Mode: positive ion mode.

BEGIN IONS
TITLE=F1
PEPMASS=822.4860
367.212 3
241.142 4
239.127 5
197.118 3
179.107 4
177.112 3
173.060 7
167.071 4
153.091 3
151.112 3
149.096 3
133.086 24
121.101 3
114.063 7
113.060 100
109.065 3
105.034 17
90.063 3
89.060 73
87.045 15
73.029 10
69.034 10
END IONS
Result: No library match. Formula: undetermined. Low-mass fragments fit 89.060 C4H9O2+, 87.045 C4H7O2+, 73.029 C3H5O2+. It comes off at 15.1 min.

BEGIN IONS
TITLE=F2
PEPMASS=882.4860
241.141 2
239.128 4
179.107 3
177.112 3
175.076 3
173.060 8
169.101 2
167.071 3
153.091 4
151.112 2
133.086 25
121.102 2
114.063 7
113.060 100 C6H9O2+
109.065 3
105.034 20 C7H5O+
90.064 3
89.060 78 C4H9O2+
87.045 16 C4H7O2+
81.071 3
73.029 12 C3H5O2+
69.034 10 C4H5O+
END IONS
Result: Ion C45H72NO16+, likely [M+NH4]+ of C45H68O16; structure open. Confidence 0.84. It comes off at 15.2 min.

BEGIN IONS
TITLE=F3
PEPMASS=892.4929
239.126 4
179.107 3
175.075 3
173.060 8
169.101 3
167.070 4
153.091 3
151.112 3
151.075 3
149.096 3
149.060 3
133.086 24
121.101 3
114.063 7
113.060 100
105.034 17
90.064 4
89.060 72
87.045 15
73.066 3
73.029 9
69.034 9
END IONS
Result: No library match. Formula: undetermined. Low-mass fragments fit 89.060 C4H9O2+, 87.045 C4H7O2+, 73.029 C3H5O2+. It comes off at 15.2 min.

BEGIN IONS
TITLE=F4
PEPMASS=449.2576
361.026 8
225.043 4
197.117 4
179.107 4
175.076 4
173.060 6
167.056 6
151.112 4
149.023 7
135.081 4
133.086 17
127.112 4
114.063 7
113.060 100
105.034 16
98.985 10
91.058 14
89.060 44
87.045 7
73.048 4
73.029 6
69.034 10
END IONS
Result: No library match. Formula: undetermined. Low-mass fragments fit 89.060 C4H9O2+, 87.045 C4H7O2+, 73.029 C3H5O2+. It comes off at 15.1 min.

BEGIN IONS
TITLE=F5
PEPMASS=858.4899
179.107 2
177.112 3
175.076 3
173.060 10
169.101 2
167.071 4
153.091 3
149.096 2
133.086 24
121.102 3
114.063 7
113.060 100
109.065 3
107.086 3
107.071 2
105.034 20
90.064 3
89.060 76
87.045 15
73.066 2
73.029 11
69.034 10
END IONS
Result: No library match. Formula: undetermined. Low-mass fragments fit 89.060 C4H9O2+, 87.045 C4H7O2+, 73.029 C3H5O2+. It comes off at 15.1 min.

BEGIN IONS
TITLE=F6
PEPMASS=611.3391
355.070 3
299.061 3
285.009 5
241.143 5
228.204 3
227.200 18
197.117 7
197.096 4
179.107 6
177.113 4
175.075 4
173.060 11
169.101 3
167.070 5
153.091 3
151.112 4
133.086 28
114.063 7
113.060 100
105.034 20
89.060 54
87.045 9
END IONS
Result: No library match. Ranked ion formulas (unconfirmed): C32H51O11+ (93% of fragment height). Low-mass fragments fit 89.060 C4H9O2+, 87.045 C4H7O2+. It comes off at 15.1 min.

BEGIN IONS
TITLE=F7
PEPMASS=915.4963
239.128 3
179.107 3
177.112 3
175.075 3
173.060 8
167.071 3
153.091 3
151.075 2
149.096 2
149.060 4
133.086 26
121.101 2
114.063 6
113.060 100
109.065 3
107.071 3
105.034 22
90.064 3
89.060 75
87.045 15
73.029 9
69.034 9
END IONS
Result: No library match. Formula: undetermined. Low-mass fragments fit 89.060 C4H9O2+, 87.045 C4H7O2+, 73.029 C3H5O2+. It comes off at 15.2 min.

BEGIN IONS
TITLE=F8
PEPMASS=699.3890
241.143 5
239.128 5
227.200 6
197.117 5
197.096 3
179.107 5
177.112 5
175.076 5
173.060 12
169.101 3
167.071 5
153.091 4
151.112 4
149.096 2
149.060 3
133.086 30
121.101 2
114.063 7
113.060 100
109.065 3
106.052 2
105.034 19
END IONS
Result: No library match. Ranked ion formulas (unconfirmed): C43H55O8+ (93% of fragment height). It comes off at 15.1 min.

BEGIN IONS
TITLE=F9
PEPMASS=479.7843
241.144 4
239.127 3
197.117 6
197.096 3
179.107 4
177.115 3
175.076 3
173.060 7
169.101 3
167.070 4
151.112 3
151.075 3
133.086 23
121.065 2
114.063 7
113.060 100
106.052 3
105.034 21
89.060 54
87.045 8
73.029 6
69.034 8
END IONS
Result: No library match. Formula: undetermined. Low-mass fragments fit 89.060 C4H9O2+, 87.045 C4H7O2+, 73.029 C3H5O2+. It comes off at 15.1 min.

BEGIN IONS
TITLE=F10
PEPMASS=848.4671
241.142 2
239.127 5 C13H19O4+
179.107 3
177.112 3
175.076 3
173.060 8
169.102 3
167.071 3
153.091 3
151.112 3
149.060 3
133.086 23
121.101 3
114.063 7
113.060 100 C6H9O2+
109.065 3
105.034 19 C7H5O+
90.064 4
89.060 74 C4H9O2+
87.045 15 C4H7O2+
73.029 11 C3H5O2+
69.034 10 C4H5O+
END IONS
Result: Tentative composition C41H70NO17+. Confidence 0.56. It comes off at 15.1 min.

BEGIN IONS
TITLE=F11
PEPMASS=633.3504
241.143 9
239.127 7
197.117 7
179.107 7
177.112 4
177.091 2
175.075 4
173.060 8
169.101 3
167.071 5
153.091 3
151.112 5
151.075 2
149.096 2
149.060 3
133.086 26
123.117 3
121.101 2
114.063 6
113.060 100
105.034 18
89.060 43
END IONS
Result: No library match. Ranked ion formulas (unconfirmed): C31H53O13+ (96% of fragment height). Low-mass fragments fit 89.060 C4H9O2+. It comes off at 15.2 min.

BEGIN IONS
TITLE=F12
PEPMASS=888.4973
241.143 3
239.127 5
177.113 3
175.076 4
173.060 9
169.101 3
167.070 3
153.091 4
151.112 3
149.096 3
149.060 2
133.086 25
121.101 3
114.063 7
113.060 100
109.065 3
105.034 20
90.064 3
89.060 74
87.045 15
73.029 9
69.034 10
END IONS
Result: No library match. Formula: undetermined. Low-mass fragments fit 89.060 C4H9O2+, 87.045 C4H7O2+, 73.029 C3H5O2+. It comes off at 15.1 min.

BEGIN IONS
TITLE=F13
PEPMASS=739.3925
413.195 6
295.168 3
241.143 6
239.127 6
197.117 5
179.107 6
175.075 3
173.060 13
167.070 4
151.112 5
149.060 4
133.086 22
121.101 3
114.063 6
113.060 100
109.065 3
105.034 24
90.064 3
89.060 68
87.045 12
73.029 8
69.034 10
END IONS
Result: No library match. Ranked ion formulas (unconfirmed): C38H59O14+ (96% of fragment height). Low-mass fragments fit 89.060 C4H9O2+, 87.045 C4H7O2+, 73.029 C3H5O2+. It comes off at 15.1 min.

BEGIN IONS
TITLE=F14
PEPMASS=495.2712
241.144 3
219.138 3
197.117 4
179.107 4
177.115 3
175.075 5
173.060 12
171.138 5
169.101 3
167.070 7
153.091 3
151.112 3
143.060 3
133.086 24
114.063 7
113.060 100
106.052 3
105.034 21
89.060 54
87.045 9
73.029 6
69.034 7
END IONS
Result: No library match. Formula: undetermined. Low-mass fragments fit 89.060 C4H9O2+, 87.045 C4H7O2+, 73.029 C3H5O2+. It comes off at 15.1 min.

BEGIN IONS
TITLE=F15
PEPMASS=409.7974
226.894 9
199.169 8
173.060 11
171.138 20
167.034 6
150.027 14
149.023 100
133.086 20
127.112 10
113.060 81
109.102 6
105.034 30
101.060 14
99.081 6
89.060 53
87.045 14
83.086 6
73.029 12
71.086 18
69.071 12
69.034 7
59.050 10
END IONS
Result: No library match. Formula: undetermined. Low-mass fragments fit 89.060 C4H9O2+, 87.045 C4H7O2+, 83.086 C6H11+, 73.029 C3H5O2+, 71.086 C5H11+, 69.071 C5H9+, 59.050 C3H7O+. It comes off at 15.1 min.

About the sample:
Source: Theonella swinhoei
Instrument: Q Exactive
Strain: yellow chemotype
Dataset: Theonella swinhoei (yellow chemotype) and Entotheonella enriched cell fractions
